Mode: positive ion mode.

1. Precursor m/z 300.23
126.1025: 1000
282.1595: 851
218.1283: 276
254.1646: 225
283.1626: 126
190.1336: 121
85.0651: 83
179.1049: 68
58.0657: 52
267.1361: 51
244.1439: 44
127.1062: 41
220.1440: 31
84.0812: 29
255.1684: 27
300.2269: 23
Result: By mass alone: 85.0651 C5H9O+, 58.0657 C3H8N+. It comes off at 2.9 min.

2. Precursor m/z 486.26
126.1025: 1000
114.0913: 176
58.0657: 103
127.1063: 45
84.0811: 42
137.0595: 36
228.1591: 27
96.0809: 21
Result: By mass alone: 114.0913 C6H12NO+, 58.0657 C3H8N+. It comes off at 2.9 min.

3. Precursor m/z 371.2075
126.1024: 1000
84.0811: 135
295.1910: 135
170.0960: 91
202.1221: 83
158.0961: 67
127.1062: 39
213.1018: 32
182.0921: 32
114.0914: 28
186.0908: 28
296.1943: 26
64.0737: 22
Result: By mass alone: 170.0960 C12H12N+, 158.0961 C11H12N+, 84.0811 C5H10N+. It comes off at 2.8 min.

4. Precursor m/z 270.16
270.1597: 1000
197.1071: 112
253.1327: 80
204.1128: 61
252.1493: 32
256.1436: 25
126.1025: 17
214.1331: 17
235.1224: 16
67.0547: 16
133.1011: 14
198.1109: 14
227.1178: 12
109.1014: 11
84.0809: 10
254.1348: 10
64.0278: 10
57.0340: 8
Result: By mass alone: 133.1011 C10H13+, 109.1014 C8H13+, 84.0809 C5H10N+, 67.0547 C5H7+, 57.0340 C3H5O+. It comes off at 2.9 min.

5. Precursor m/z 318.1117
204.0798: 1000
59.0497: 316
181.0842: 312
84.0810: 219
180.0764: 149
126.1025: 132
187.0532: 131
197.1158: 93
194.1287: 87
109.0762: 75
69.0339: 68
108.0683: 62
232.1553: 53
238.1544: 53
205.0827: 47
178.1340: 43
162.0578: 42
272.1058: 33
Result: By mass alone: 109.0762 C6H9N2+, 84.0810 C5H10N+, 69.0339 C4H5O+, 59.0497 C3H7O+. Possible markers: 84.0810 (lysine or pipecolate immonium). It comes off at 2.9 min.

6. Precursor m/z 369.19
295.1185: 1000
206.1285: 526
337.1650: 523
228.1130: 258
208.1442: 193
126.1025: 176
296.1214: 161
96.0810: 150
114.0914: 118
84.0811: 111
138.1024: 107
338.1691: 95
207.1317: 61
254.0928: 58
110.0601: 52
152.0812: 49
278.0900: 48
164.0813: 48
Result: By mass alone: 138.1024 C7H12N3+, 114.0914 C6H12NO+, 110.0601 C6H8NO+, 96.0810 C6H10N+, 84.0811 C5H10N+. It comes off at 2.9 min.

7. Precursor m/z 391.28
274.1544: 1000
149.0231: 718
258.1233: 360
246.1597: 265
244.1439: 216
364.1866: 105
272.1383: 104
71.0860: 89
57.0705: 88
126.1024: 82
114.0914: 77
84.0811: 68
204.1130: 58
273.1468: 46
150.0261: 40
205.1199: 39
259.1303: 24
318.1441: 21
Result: By mass alone: 114.0914 C6H12NO+, 84.0811 C5H10N+, 71.0860 C5H11+, 57.0705 C4H9+. It comes off at 2.8 min.

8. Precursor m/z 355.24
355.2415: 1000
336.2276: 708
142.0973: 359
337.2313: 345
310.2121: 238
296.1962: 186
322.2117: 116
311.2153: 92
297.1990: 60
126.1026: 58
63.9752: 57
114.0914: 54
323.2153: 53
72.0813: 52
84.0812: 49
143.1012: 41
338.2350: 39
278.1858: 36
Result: By mass alone: 142.0973 C6H12N3O+, 114.0914 C6H12NO+, 84.0812 C5H10N+, 72.0813 C4H10N+. It comes off at 2.9 min.

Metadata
Species: Euphorbiaceae
Instrument: Q-Exactive Plus
Study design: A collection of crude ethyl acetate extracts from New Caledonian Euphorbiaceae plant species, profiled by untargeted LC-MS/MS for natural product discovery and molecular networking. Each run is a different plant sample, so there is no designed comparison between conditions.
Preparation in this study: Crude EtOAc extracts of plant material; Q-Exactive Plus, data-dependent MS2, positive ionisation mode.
Material: plant crude extract
Extract: ethyl acetate
Setting: New Caledonia
Method: Q-Exactive Plus, ddMS2, positive mode
Data set: New Caledonian Euphorbiaceae part1
Accession: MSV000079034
